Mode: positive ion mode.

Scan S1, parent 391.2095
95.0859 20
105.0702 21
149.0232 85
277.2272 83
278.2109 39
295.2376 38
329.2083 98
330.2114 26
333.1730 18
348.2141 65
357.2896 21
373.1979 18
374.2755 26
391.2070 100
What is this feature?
Small ions: 105.0702 C8H9+, 95.0859 C7H11+. RT 4.4 min.

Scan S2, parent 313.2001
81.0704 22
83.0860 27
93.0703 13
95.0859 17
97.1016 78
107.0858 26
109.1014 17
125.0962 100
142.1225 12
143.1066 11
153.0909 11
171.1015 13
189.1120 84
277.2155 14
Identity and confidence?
Tentative composition C17H29O5+. RT 4.4 min.
Assigned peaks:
- m/z 81.0704 C6H9+
- m/z 83.0860 C6H11+
- m/z 93.0703 C7H9+
- m/z 95.0859 C7H11+
- m/z 97.1016 C7H13+
- m/z 107.0858 C8H11+
- m/z 109.1014 C8H13+
- m/z 143.1066 C8H15O2+
- m/z 153.0909 C9H13O2+
- m/z 171.1015 C9H15O3+
- m/z 189.1120 C9H17O4+

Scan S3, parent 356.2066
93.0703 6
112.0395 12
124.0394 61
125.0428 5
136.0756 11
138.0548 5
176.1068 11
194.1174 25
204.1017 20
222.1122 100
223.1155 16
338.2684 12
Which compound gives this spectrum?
C18H30NO6+; most likely C18H29NO6 as [M+H]+. No structure assigned. RT 4.4 min.
Assigned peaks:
- m/z 93.0703 C7H9+
- m/z 112.0395 C5H6NO2+
- m/z 124.0394 C6H6NO2+
- m/z 136.0756 C8H10NO+
- m/z 138.0548 C7H8NO2+
- m/z 176.1068 C11H14NO+
- m/z 194.1174 C11H16NO2+
- m/z 222.1122 C12H16NO3+

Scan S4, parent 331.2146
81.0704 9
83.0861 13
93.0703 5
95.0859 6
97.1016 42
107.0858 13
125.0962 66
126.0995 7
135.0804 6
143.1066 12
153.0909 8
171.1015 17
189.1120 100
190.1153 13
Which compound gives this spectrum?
Small ions: 143.1066 C8H15O2+, 107.0858 C8H11+, 97.1016 C7H13+, 95.0859 C7H11+, 93.0703 C7H9+, 83.0861 C6H11+, 81.0704 C6H9+. RT 4.4 min.

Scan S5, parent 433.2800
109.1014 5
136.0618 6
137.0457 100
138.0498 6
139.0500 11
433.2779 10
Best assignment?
Tentative composition C23H37N4O4+. RT 4.4 min.
Assigned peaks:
- m/z 109.1014 C8H13+
- m/z 137.0457 C5H5N4O+
- m/z 433.2779 precursor

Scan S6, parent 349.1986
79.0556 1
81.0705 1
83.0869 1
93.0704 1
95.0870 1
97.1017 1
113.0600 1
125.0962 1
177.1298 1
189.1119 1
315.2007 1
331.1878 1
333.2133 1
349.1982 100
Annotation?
C18H30NaO5+; most likely C18H30O5 as [M+Na]+. No structure assigned. RT 4.4 min.
Assigned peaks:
- m/z 81.0705 C6H9+
- m/z 93.0704 C7H9+
- m/z 97.1017 C7H13+
- m/z 113.0600 C6H9O2+
- m/z 189.1119 C9H17O4+
- m/z 331.1878 C18H28NaO4+
- m/z 349.1982 precursor

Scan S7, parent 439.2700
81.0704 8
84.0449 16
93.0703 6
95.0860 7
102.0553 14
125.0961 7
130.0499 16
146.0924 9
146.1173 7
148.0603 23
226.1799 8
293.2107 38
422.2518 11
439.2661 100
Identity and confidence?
Small ions: 146.0924 C5H12N3O2+, 130.0499 C5H8NO3+, 102.0553 C4H8NO2+, 95.0860 C7H11+, 93.0703 C7H9+, 84.0449 C4H6NO+, 81.0704 C6H9+. Commonly read as 84.0449 (glutamate or glutamine fragment), though other structures fit. RT 4.4 min.

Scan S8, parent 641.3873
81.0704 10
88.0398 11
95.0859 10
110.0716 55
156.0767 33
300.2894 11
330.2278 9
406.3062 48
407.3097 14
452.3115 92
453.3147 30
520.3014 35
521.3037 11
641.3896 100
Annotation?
Small ions: 156.0767 C6H10N3O2+, 110.0716 C5H8N3+, 95.0859 C7H11+, 88.0398 C3H6NO2+, 81.0704 C6H9+. Commonly read as 110.0716 (histidine immonium), though other structures fit. RT 4.4 min.

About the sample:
Species named by the depositors: Homo sapiens
Acquired on: Q Exactive
Preparation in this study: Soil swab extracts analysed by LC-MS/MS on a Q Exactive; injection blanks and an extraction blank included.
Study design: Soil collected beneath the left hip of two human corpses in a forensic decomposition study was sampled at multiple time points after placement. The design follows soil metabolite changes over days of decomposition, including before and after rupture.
Sample: material: soil beneath corpse left hip; time: 14 days since placement; treatment: corpse decomposition; health: post rupture; setting: pine forest
Data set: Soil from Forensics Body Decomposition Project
